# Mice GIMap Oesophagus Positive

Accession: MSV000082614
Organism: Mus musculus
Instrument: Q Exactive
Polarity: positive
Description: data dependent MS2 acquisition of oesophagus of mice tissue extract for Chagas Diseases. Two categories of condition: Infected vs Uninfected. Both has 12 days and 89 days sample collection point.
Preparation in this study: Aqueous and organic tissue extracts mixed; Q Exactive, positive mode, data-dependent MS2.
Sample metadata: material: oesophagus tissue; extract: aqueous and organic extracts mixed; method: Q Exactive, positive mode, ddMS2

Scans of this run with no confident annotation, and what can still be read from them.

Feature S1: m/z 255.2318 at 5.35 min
++++, >50%	130.159
+++, 20-50%	195.138 57.070 [C4H9+]
++, 5-20%	219.211 [C16H27+] 214.040 173.082 149.132 135.117 [C10H15+] 109.101 [C8H13+] 109.077 95.085 [C7H11+] 93.070 [C7H9+] 83.085 [C6H11+] 81.070 [C6H9+] 74.096 69.070 [C5H9+] 67.054 [C5H7+] 55.054 [C4H7+]
-> The ion is C16H31O2+. Likely class: Fatty Acyls.

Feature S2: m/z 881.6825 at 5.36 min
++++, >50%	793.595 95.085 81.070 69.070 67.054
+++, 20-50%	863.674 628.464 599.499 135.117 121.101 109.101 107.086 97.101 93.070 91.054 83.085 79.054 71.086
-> Losses from the precursor: H2O to 863.674. By mass alone: 135.117 C10H15+, 121.101 C9H13+, 109.101 C8H13+, 107.086 C8H11+, 97.101 C7H13+, 95.085 C7H11+, 93.070 C7H9+, 91.054 C7H7+, 83.085 C6H11+, 81.070 C6H9+, 79.054 C6H7+, 71.086 C5H11+, 69.070 C5H9+, 67.054 C5H7+. Possible markers: 91.054 (benzyl or tropylium). Formula: undetermined. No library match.

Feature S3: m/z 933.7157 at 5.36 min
++++, >50%	933.712 [C57H98NaO8+ precursor] 845.625 [C52H86NaO7+] 67.054 [C5H7+]
+++, 20-50%	915.706 [C57H96NaO7+] 95.086 [C7H11+] 93.070 [C7H9+] 81.070 [C6H9+] 79.054 [C6H7+]
++, 5-20%	793.596 764.594 763.583 [C47H80NaO6+] 680.498 [C41H69NaO6+•] 653.474 [C39H66NaO6+] 335.220 [C18H32NaO4+] 109.101 [C8H13+] 107.086 [C8H11+] 91.054 [C7H7+] 69.070 [C5H9+]
-> Best ion formula, uncertain: C57H98NaO8+.

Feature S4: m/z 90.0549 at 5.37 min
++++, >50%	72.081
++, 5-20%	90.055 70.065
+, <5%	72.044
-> The ion is C3H8NO2+. Some main peaks are unassigned, so the spectrum may be mixed.

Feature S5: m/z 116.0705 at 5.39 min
++++, >50%	70.065 [C4H8N+ pyrrolinium (proline/pyrrolidine immonium)]
+++, 20-50%	116.071 [C5H10NO2+ precursor]
++, 5-20%	98.097
+, <5%	88.076 [C4H10NO+]
-> [M+H]+ of C5H9NO2, probably Proline, O=C(O)C1CCCN1. Likely class: Carboxylic acids and derivatives.
Ranked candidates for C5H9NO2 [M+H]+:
  Proline, O=C(O)C1CCCN1 0.81
  other 0.19

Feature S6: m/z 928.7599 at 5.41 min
++++, >50%	95.086 [C7H11+] 93.070 [C7H9+] 81.070 [C6H9+] 79.054 [C6H7+] 67.054 [C5H7+]
+++, 20-50%	613.482 [C39H65O5+] 599.503 [C39H67O4+] 109.101 [C8H13+] 107.086 [C8H11+] 105.070 [C8H9+] 91.054 [C7H7+] 69.070 [C5H9+]
++, 5-20%	597.487 [C39H65O4+] 277.216 [C18H29O2+] 133.101 [C10H13+] 121.101 [C9H13+] 119.086 [C9H11+] 95.049 [C6H7O+]
-> Best ion formula, uncertain: C57H102NO8+.

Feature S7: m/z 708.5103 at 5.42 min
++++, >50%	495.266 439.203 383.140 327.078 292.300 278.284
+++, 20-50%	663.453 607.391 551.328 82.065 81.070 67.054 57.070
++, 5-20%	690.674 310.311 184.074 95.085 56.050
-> Losses from the precursor: C2H7N to 663.453. By mass alone: 95.085 C7H11+, 82.065 C5H8N+, 81.070 C6H9+, 67.054 C5H7+, 57.070 C4H9+, 56.050 C3H6N+. Formula: undetermined. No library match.

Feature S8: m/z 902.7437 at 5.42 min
++++, >50%	95.086 [C7H11+] 93.070 [C7H9+] 81.070 [C6H9+] 67.054 [C5H7+]
+++, 20-50%	603.534 [C39H71O4+] 573.488 [C37H65O4+] 121.101 [C9H13+] 109.101 [C8H13+] 107.086 [C8H11+] 105.070 [C8H9+] 91.054 [C7H7+] 83.086 [C6H11+] 79.054 [C6H7+] 69.070 [C5H9+]
++, 5-20%	601.520 [C39H69O4+] 277.217 [C18H29O2+] 135.117 [C10H15+] 119.086 [C9H11+]
-> Best ion formula, uncertain: C55H100NO8+.

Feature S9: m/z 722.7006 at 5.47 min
++++, >50%	292.300 [C20H38N+]
+++, 20-50%	184.073 82.065 [C5H8N+]
++, 5-20%	704.691 [C46H90NO3+] 310.310 [C20H40NO+] 280.299 [C19H38N+] 185.077 125.000 96.081 [C6H10N+] 95.086 [C7H11+] 86.096 [C5H12N+] 81.070 [C6H9+] 79.054 [C6H7+] 69.070 [C5H9+] 67.054 [C5H7+] 57.070 [C4H9+]
+, <5%	56.050 [C3H6N+] 55.055 [C4H7+]
-> Likely formula C46H91NO4 ([M+H]+, ion C46H92NO4+).

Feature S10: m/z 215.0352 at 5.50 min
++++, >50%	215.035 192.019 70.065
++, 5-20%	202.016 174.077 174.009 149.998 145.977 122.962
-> Likely iron adduct ion: FeC6H13N3O2+.

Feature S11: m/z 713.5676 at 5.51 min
++++, >50%	713.568 [C43H78NaO6+ precursor]
+++, 20-50%	95.086 [C7H11+] 81.070 [C6H9+] 71.086 [C5H11+] 67.054 [C5H7+]
++, 5-20%	457.328 [C27H46NaO4+] 433.329 [C25H46NaO4+] 109.101 [C8H13+] 107.086 [C8H11+] 99.080 [C6H11O+] 93.070 [C7H9+] 69.070 [C5H9+] 60.045 57.070 [C4H9+] 55.054 [C4H7+]
+, <5%	597.484 [C37H66NaO4+] 97.102 [C7H13+] 83.086 [C6H11+]
-> Likely formula C43H78O6 ([M+Na]+, ion C43H78NaO6+). Likely class: Glycerolipids.

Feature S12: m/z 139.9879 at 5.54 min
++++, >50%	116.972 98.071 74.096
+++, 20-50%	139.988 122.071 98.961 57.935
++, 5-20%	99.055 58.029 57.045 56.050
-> Formula: undetermined. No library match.

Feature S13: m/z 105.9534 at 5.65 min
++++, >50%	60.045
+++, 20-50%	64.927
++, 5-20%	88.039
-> Formula: undetermined. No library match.

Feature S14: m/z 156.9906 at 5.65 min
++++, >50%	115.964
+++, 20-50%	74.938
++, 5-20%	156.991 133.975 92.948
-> Likely inorganic or metal-containing ion.

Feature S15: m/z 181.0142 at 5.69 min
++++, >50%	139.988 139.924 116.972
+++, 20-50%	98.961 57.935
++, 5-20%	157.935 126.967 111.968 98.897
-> Likely inorganic or metal-containing ion.

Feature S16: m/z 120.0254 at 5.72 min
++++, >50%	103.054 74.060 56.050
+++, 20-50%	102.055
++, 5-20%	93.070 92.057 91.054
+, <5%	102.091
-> Formula: undetermined. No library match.

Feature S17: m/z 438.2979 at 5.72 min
++++, >50%	438.298 [C21H45NO6P+ precursor] 284.295 [C18H38NO+] 266.284 [C18H36N+] 86.096 [C5H12N+]
+++, 20-50%	429.296 420.288 [C21H43NO5P+] 184.073 [C5H15NO4P+] 84.081 [C5H10N+] 70.065 [C4H8N+] 69.070 [C5H9+] 67.054 [C5H7+] 57.070 [C4H9+] 55.055 [C4H7+]
++, 5-20%	264.270 125.000 [C2H6O4P+] 110.071 95.086 [C7H11+] 81.070 [C6H9+]
-> Probably LPE O-16:1, C21H44NO6P, as [M+H]+.

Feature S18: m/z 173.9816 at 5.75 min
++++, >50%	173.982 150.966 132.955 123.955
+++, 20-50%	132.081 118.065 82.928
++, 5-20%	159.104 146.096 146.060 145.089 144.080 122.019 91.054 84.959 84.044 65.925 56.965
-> Formula: undetermined. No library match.

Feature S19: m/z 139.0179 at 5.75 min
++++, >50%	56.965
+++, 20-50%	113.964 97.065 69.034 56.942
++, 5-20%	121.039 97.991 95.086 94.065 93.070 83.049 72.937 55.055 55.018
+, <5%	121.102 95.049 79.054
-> Likely inorganic or metal-containing ion. A better scan would help confirm this.

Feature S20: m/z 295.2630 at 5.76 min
++++, >50%	263.237 [C18H31O+] 245.226 [C18H29+] 95.085 [C7H11+] 83.086 [C6H11+] 81.070 [C6H9+] 69.070 [C5H9+] 67.054 [C5H7+] 55.055 [C4H7+]
+++, 20-50%	277.217 133.101 [C10H13+] 119.086 [C9H11+] 109.101 [C8H13+] 107.085 [C8H11+] 105.070 [C8H9+] 97.101 [C7H13+] 93.070 [C7H9+] 79.054 [C6H7+] 57.070 [C4H9+]
-> A weak lead: FA 18:1;O methyl ester, C19H36O3, [M+H-H2O]+.

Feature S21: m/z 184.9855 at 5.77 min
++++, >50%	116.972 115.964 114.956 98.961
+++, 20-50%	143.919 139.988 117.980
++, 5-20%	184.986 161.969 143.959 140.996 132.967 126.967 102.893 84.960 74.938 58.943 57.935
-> Likely inorganic or metal-containing ion.

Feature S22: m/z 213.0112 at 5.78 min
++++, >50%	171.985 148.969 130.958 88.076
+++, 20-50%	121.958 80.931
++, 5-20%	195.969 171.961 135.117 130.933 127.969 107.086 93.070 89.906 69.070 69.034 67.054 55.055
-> Formula: undetermined. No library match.

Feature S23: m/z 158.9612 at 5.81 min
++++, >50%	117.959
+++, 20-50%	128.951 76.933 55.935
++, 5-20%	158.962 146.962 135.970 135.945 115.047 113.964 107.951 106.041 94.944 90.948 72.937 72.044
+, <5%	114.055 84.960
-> Likely inorganic or metal-containing ion.

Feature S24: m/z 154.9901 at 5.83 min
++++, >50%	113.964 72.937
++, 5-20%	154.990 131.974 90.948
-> Likely inorganic or metal-containing ion.

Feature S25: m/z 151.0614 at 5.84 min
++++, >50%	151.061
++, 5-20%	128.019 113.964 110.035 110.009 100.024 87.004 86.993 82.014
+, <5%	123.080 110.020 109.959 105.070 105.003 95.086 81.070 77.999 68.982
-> The ion is C6H7N4O+.
